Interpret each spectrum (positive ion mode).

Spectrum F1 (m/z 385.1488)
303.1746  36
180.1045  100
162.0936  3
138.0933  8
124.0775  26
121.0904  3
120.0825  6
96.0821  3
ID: Best ion formula, uncertain: C16H26NaO9+. This ion alone may not settle the call. Much of the strong signal is not assigned to this ion. Retention time: 273 s.

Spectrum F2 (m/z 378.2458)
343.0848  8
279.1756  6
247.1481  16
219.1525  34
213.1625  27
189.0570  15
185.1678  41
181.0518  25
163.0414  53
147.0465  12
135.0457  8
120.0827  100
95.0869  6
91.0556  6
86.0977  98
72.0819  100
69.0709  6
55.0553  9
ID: Low-mass fragments fit 86.0977 C5H12N+, 72.0819 C4H10N+, 69.0709 C5H9+, 55.0553 C4H7+. Often a marker: 86.0977 (leucine or isoleucine immonium); isomers are possible. Retention time: 266 s.

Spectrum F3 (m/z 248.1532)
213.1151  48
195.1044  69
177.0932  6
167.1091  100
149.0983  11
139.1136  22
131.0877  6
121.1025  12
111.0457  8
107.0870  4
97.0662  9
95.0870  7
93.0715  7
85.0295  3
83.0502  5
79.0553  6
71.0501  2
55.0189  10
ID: Losses from the precursor: H2O + NH3 to 213.1151. Low-mass fragments fit 83.0502 C5H7O+, 55.0189 C3H3O+. Retention time: 266 s.

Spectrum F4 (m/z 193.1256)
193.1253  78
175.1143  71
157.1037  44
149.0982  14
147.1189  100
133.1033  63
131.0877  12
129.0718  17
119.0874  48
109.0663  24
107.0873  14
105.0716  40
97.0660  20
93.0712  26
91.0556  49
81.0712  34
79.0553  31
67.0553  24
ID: Losses from the precursor: H2O to 175.1143, 2 H2O to 157.1037, CH2O2 to 147.1189, C2H4O2 to 133.1033. Retention time: 278 s.

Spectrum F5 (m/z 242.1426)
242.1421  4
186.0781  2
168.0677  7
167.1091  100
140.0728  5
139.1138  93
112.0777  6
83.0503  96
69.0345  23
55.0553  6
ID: Losses from the precursor: C2H5NO2 to 167.1091. Low-mass fragments fit 55.0553 C4H7+. Retention time: 274 s.

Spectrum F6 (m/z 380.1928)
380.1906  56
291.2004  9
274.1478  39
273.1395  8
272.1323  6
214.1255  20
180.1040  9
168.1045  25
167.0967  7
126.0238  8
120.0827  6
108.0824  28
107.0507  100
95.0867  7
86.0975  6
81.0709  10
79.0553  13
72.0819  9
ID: The ion is C16H30NO9+. A better scan would help confirm this. Much of the strong signal is not assigned to this ion. Retention time: 268 s.

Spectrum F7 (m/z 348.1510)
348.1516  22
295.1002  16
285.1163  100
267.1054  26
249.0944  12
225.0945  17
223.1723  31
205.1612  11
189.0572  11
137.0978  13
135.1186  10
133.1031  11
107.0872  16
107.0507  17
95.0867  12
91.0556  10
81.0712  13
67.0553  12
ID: Low-mass fragments fit 95.0867 C7H11+, 67.0553 C5H7+. Retention time: 264 s.

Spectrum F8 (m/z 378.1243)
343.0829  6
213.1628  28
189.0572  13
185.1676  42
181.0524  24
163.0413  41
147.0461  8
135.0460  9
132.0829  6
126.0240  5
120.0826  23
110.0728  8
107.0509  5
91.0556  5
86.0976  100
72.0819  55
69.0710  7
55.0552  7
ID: Low-mass fragments fit 86.0976 C5H12N+, 72.0819 C4H10N+, 69.0710 C5H9+, 55.0552 C4H7+. Often a marker: 86.0976 (leucine or isoleucine immonium); isomers are possible. Retention time: 265 s.

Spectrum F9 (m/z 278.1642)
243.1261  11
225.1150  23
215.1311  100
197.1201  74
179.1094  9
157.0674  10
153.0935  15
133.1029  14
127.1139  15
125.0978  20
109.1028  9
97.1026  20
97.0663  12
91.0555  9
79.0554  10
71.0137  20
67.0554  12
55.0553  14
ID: Losses from the precursor: H2O + NH3 to 243.1261. Low-mass fragments fit 79.0554 C6H7+, 71.0137 C3H3O2+, 67.0554 C5H7+, 55.0553 C4H7+. Retention time: 264 s.

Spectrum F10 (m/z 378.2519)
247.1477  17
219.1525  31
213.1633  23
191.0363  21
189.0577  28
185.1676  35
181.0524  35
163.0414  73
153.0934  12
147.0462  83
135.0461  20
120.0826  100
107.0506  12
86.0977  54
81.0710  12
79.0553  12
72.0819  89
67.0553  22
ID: Best ion formula, uncertain: C18H36NO7+. A better scan would help confirm this. Retention time: 270 s.

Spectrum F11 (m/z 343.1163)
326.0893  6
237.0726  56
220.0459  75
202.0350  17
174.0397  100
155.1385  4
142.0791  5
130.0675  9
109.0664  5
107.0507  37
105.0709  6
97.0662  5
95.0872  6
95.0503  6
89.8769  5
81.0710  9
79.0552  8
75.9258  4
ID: Low-mass fragments fit 105.0709 C8H9+, 95.0503 C6H7O+, 81.0710 C6H9+, 79.0552 C6H7+. Retention time: 270 s.

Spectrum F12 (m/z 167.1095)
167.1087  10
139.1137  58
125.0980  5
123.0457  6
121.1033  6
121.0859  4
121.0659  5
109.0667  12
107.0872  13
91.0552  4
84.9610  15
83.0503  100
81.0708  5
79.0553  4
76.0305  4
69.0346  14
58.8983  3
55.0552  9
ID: Losses from the precursor: CO to 139.1137, C2H4O2 to 107.0872. Low-mass fragments fit 83.0503 C5H7O+, 69.0346 C4H5O+, 55.0552 C4H7+. Retention time: 276 s.

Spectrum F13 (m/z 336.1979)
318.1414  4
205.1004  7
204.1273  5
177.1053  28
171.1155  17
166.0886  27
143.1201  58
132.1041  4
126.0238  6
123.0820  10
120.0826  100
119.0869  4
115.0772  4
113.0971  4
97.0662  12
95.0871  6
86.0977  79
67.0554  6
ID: Low-mass fragments fit 86.0977 C5H12N+, 67.0554 C5H7+. Often a marker: 86.0977 (leucine or isoleucine immonium); isomers are possible. Retention time: 261 s.

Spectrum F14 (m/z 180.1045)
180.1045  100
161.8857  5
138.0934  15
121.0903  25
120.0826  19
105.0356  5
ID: Losses from the precursor: C2H2O to 138.0934, C2H4O2 to 120.0826. Retention time: 274 s.

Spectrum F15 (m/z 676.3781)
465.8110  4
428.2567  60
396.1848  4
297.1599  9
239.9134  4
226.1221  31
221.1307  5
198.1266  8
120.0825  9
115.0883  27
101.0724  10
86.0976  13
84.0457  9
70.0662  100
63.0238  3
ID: Low-mass fragments fit 86.0976 C5H12N+, 70.0662 C4H8N+. Often a marker: 70.0662 (proline immonium); isomers are possible. Retention time: 261 s.

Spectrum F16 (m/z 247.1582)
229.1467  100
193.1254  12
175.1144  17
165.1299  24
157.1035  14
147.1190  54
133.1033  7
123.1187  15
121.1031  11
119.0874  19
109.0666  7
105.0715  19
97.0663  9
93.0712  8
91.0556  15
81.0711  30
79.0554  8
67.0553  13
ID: Losses from the precursor: H2O to 229.1467, 3 H2O to 193.1254. Low-mass fragments fit 81.0711 C6H9+, 67.0553 C5H7+. Retention time: 277 s.

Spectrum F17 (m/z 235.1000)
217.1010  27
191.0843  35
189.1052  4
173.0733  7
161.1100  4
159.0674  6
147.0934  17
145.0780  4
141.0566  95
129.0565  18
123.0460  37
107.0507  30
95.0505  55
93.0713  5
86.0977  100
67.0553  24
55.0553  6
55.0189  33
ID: Low-mass fragments fit 67.0553 C5H7+, 55.0553 C4H7+, 55.0189 C3H3O+. Retention time: 262 s.

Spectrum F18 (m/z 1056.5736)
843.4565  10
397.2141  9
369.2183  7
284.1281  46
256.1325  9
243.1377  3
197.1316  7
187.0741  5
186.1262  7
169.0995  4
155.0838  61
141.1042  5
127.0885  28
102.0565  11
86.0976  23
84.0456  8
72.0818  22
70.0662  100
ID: Low-mass fragments fit 86.0976 C5H12N+, 84.0456 C4H6NO+, 72.0818 C4H10N+, 70.0662 C4H8N+. Often a marker: 86.0976 (leucine or isoleucine immonium), 70.0662 (proline immonium); isomers are possible. Retention time: 271 s.

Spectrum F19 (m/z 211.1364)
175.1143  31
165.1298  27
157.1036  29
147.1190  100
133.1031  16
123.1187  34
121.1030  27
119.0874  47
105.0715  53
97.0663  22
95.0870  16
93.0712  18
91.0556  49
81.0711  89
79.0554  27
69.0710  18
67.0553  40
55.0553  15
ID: Losses from the precursor: 2 H2O to 175.1143, CH2O2 to 165.1298, 3 H2O to 157.1036, CH2O2 + H2O to 147.1190. Retention time: 278 s.

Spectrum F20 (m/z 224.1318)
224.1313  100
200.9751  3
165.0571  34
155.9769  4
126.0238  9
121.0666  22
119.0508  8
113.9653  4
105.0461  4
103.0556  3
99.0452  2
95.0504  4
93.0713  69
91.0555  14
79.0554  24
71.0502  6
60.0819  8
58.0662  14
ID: Losses from the precursor: C3H9N to 165.0571. Low-mass fragments fit 60.0819 C3H10N+, 58.0662 C3H8N+. Retention time: 263 s.

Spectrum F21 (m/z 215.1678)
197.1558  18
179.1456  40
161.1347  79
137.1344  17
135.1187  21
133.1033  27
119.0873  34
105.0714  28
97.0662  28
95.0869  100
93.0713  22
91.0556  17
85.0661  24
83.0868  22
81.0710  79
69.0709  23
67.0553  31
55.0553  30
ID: Losses from the precursor: H2O to 197.1558, 2 H2O to 179.1456, 3 H2O to 161.1347. Retention time: 280 s.

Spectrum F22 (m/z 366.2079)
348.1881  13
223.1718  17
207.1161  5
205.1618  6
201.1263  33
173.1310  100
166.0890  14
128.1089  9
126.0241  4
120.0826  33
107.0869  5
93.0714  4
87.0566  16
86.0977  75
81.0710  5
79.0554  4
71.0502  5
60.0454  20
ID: Low-mass fragments fit 86.0977 C5H12N+, 71.0502 C4H7O+, 60.0454 C2H6NO+. Often a marker: 86.0977 (leucine or isoleucine immonium); isomers are possible. Retention time: 262 s.

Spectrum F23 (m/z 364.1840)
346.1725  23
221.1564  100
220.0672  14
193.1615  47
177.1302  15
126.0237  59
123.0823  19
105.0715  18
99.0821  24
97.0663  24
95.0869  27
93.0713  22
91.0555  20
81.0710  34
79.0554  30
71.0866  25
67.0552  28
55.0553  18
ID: Losses from the precursor: H2O to 346.1725. Low-mass fragments fit 81.0710 C6H9+, 79.0554 C6H7+, 71.0866 C5H11+, 67.0552 C5H7+, 55.0553 C4H7+. Retention time: 280 s.

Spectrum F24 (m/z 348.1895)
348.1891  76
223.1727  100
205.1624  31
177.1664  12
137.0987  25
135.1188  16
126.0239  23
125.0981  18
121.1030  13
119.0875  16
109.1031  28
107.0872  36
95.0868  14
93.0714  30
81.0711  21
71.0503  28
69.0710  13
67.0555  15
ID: Low-mass fragments fit 95.0868 C7H11+, 81.0711 C6H9+, 71.0503 C4H7O+, 69.0710 C5H9+. Retention time: 260 s.

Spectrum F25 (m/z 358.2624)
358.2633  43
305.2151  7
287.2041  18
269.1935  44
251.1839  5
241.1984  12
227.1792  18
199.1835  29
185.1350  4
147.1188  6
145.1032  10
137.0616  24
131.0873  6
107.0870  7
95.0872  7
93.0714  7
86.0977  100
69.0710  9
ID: Low-mass fragments fit 86.0977 C5H12N+, 69.0710 C5H9+. Often a marker: 86.0977 (leucine or isoleucine immonium); isomers are possible. Retention time: 266 s.

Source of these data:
Species: Mus musculus
Instrument: Q Exactive
Dataset: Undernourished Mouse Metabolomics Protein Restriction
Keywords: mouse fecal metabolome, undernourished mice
